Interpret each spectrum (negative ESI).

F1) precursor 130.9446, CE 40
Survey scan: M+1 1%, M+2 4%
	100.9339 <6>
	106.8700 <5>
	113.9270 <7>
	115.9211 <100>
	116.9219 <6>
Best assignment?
Likely inorganic or metal-containing ion. It comes off at 953 s.

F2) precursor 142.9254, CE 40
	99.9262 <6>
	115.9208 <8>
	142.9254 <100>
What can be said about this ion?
Ion formula probably C3BrN2-. It comes off at 949 s.

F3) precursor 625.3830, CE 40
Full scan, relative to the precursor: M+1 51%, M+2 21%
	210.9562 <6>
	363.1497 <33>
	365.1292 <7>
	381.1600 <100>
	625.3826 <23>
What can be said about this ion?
Ranked ion formulas (unconfirmed): C31H61O8S2- (83% of fragment height). If right, neutral C31H62O8S2, [M-H]-. Under C31H61O8S2-: peaks explained: 381.1600 C16H29O8S-, 365.1292 C15H25O8S-, 363.1497 C16H27O7S-, 210.9562 C4H3O8S-. It comes off at 948 s.

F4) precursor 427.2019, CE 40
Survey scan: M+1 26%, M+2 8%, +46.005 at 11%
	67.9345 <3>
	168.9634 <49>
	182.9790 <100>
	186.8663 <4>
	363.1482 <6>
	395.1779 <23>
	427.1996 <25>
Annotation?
Ranked ion formulas (unconfirmed): C18H35O9S- (69% of fragment height). It comes off at 954 s.

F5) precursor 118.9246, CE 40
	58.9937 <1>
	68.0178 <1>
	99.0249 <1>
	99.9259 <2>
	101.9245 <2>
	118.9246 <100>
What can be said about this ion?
Likely inorganic or metal-containing ion. This scan alone may not settle the call. It comes off at 950 s.

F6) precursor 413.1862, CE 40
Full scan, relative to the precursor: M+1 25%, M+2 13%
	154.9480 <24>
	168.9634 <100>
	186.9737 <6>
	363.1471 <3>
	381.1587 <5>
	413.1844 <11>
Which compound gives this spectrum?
Ranked ion formulas (unconfirmed): C17H33O9S- (58% of fragment height). It comes off at 953 s.

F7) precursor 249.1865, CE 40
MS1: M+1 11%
	160.0891 <32> [C11H12O-•]
	219.1753 <28> [C15H23O- (CH2O lost)]
	232.1361 <14>
	235.1697 <42>
	249.1862 <100> [C16H25O2- precursor]
Best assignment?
Likely formula C16H26O2 ([M-H]-, ion C16H25O2-). It comes off at 955 s.
Chance of each structure for C16H26O2 [M-H]-: 2,6-ditert-butyl-4-(methoxymethyl)phenol, COCc1cc(C(C)(C)C)c(O)c(C(C)(C)C)c1 0.28; 4-(methoxymethyl)-2,6-bis(2-methylpropyl)phenol, COCc1cc(CC(C)C)c(O)c(CC(C)C)c1 0.06; Cc1cc(C(C)(C)CC(C)(C)C)cc(CO)c1O 0.06; 2,6-di(butan-2-yl)-4-(methoxymethyl)phenol, CCC(C)c1cc(COC)cc(C(C)CC)c1O 0.04; something else 0.56

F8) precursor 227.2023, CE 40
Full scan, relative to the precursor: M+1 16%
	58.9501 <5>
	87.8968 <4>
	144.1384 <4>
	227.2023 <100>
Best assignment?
The ion is C14H27O2-. It comes off at 950 s.

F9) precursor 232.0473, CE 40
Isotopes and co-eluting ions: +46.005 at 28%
	59.0140 <69> [C2H3O2-]
	142.9252 <18>
	143.9257 <15>
	232.0471 <100> [C8H10NO7- precursor]
Identity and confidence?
Ion formula probably C8H10NO7-. This scan alone may not settle the call. It comes off at 954 s.
Chance of each structure for C8H11NO7 [M-H]-: 2,3-diacetyloxy-4-amino-4-oxobutanoic acid, CC(=O)OC(C(N)=O)C(OC(C)=O)C(=O)O 0.17; CC(=O)OC1COC2C(O[N+](=O)[O-])COC12 0.04; something else 0.79

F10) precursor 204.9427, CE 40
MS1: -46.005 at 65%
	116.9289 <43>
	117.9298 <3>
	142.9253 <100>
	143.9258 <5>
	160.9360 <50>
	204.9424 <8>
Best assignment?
Likely inorganic or metal-containing ion. It comes off at 949 s.

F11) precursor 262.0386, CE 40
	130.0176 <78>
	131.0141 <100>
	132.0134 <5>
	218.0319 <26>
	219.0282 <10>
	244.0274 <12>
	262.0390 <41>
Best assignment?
Likely metal adduct ion. It comes off at 952 s.

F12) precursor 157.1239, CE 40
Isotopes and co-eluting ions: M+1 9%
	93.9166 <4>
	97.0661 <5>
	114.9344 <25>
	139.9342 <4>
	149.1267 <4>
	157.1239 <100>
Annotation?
Likely formula C9H18O2 ([M-H]-, ion C9H17O2-). It comes off at 951 s.

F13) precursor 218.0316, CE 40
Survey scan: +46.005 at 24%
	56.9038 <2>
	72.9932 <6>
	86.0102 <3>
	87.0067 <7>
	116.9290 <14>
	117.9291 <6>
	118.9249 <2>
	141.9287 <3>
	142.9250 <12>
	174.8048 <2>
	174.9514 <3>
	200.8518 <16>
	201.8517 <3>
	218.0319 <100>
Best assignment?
Likely inorganic or metal-containing ion. It comes off at 948 s.

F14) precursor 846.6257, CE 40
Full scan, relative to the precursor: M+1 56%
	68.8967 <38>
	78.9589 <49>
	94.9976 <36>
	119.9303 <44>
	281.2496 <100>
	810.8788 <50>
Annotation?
The ion is C46H89NO10P-. This scan alone may not settle the call. It comes off at 956 s.

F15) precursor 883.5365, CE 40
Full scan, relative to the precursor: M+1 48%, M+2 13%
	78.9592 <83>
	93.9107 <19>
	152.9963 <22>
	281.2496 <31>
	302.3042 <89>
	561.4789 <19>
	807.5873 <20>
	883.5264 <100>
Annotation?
The ion is C47H80O13P-. This scan alone may not settle the call. It comes off at 950 s.

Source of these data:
Source: Mus musculus
MS platform: Thermo Q Exactive HF hybrid Orbitrap
Genotype: FMR1 knockout
Material: anterior cingulate cortex
This injection: treatment: KO; chromatography: Reversed phase; Thermo Hypersil GOLD aQ (100 x 2.1mm,1.9um); sample source: Anterior Cingulate Cortex
Data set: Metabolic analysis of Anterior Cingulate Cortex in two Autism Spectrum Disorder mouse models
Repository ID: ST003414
